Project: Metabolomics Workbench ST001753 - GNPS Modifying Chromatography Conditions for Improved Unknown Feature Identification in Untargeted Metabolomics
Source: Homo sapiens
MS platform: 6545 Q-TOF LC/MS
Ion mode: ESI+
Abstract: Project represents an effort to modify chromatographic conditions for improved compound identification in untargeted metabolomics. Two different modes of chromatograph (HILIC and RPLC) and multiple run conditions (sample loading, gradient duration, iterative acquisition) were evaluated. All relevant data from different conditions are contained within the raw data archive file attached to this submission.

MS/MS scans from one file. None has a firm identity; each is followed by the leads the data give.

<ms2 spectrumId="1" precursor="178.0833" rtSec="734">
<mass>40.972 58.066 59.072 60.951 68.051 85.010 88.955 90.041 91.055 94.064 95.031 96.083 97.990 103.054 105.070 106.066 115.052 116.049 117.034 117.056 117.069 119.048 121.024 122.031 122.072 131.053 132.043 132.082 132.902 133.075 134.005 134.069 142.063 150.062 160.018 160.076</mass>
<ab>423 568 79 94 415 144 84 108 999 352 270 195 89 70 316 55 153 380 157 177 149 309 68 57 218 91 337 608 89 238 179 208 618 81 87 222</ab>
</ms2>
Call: Best ion formula, uncertain: C8H13NNaO2+.

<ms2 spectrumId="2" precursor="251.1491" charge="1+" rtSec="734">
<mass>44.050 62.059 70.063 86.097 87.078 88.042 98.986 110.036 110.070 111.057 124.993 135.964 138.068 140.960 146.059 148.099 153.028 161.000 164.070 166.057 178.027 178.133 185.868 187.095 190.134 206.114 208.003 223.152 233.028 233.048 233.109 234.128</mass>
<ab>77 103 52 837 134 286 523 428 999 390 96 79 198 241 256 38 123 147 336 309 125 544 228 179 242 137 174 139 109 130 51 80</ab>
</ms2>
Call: Small ions: 86.097 C5H12N+, 62.059 C2H8NO+, 44.050 C2H6N+.

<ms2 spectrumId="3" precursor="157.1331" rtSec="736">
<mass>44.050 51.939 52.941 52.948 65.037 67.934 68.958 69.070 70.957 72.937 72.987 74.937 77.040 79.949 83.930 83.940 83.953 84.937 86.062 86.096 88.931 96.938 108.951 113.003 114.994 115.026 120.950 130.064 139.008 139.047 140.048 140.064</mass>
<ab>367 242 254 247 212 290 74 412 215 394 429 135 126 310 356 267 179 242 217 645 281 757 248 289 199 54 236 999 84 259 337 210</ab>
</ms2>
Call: Best ion formula, uncertain: C8H17N2O+. Much of the strong signal is not assigned to this ion.

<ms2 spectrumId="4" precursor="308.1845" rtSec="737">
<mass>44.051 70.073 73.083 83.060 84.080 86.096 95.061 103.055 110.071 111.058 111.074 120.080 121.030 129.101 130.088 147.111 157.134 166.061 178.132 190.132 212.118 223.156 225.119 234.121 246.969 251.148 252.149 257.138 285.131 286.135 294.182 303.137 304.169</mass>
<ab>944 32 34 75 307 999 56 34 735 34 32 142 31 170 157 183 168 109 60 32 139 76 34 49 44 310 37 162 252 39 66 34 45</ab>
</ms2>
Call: Small ions: 157.134 C8H17N2O+, 120.080 C8H10N+, 110.071 C5H8N3+, 95.061 C5H7N2+, 86.096 C5H12N+, 84.080 C5H10N+, 83.060 C4H7N2+.

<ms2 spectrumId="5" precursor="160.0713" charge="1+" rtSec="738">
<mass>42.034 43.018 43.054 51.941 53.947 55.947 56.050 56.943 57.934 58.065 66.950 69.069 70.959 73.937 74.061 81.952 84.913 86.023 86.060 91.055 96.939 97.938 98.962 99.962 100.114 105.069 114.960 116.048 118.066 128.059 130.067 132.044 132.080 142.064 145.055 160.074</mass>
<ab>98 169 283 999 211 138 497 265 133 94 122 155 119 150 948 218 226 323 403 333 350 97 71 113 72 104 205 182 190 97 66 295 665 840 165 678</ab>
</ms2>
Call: Small ions: 86.060 C4H8NO+, 86.023 C3H4NO2+, 74.061 C3H8NO+, 69.069 C5H9+, 58.065 C3H8N+, 56.050 C3H6N+, 43.018 C2H3O+, 42.034 C2H4N+.

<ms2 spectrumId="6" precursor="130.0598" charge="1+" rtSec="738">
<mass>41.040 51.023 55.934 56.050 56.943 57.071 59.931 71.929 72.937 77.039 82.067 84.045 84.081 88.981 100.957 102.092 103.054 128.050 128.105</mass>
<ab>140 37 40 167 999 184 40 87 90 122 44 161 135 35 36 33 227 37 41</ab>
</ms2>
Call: Small ions: 84.045 C4H6NO+.

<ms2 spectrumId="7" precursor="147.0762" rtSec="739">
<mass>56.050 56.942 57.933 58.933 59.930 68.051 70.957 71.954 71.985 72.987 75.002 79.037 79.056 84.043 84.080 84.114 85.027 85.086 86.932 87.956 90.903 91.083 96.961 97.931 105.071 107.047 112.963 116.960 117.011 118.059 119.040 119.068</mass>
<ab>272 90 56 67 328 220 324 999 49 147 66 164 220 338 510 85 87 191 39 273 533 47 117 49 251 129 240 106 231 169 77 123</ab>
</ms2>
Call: Small ions: 84.080 C5H10N+, 56.050 C3H6N+.

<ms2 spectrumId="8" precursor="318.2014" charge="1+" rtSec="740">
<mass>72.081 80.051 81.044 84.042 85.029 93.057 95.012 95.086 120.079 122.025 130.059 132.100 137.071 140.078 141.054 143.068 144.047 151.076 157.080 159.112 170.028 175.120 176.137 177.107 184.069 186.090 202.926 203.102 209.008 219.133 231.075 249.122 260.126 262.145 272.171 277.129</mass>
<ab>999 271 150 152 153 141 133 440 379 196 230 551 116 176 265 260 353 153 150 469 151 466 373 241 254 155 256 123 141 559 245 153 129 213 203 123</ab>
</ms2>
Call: Best ion formula, uncertain: C14H28N3O5+.

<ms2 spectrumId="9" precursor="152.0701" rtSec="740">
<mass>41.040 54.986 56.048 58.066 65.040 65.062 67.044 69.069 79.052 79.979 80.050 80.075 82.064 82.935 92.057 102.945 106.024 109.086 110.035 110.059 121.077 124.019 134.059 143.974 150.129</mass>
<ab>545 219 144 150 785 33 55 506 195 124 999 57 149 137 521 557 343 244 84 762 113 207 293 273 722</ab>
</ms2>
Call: Likely formula C8H9NO2 ([M+H]+, ion C8H10NO2+).

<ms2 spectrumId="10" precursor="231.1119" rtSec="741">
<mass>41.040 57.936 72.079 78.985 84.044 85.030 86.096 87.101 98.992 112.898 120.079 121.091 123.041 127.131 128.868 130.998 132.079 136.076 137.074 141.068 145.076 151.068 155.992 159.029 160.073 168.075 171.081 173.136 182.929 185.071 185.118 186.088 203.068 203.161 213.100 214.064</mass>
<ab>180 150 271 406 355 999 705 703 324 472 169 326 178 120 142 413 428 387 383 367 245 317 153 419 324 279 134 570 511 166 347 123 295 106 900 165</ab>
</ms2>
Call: Losses from the precursor: C2H6O to 185.071. Small ions: 145.076 C9H9N2+, 136.076 C8H10NO+, 86.096 C5H12N+, 84.044 C4H6NO+.

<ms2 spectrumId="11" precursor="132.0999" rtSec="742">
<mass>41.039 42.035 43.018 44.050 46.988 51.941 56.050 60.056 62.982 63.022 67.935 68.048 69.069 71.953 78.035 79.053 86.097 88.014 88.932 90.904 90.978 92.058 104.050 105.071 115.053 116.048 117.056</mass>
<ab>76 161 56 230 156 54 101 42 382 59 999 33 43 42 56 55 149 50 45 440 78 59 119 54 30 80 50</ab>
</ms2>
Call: Small ions: 56.050 C3H6N+, 43.018 C2H3O+.

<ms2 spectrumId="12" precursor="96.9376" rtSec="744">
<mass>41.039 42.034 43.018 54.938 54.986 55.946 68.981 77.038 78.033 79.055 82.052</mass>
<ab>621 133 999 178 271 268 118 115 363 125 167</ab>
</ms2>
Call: Unknown.

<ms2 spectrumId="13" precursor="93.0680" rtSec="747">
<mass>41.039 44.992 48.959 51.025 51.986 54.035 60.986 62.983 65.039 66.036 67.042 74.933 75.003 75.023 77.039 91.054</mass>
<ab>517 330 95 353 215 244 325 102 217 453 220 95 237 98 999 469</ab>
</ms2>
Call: Small ions: 91.054 C7H7+, 41.039 C3H5+.

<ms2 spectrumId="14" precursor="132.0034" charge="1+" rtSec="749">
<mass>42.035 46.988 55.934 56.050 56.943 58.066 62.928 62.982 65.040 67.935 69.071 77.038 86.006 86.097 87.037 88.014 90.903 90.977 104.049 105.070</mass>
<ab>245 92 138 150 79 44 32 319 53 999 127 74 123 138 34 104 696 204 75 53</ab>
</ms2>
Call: Reads as inorganic or metal-containing ion.

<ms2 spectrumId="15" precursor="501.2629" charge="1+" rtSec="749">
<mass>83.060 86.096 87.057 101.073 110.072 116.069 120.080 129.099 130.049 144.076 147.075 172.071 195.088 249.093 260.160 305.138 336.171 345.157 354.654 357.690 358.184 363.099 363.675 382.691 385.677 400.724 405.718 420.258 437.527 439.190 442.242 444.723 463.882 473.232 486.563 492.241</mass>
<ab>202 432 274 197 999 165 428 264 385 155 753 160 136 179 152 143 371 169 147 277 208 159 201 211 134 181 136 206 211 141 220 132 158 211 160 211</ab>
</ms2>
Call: Losses from the precursor: C2H4 to 473.232. Small ions: 172.071 C6H10N3O3+, 144.076 C5H10N3O2+, 130.049 C5H8NO3+, 120.080 C8H10N+, 86.096 C5H12N+, 83.060 C4H7N2+.

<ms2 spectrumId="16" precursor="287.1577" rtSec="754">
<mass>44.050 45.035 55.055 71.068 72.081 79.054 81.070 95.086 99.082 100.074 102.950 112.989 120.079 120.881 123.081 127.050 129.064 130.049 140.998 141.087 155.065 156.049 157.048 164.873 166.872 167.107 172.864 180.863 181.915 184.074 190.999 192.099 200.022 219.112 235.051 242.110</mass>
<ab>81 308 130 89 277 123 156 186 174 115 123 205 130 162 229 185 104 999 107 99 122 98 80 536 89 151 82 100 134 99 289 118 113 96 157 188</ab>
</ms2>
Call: Small ions: 130.049 C5H8NO3+, 95.086 C7H11+, 81.070 C6H9+, 79.054 C6H7+, 72.081 C4H10N+, 44.050 C2H6N+.
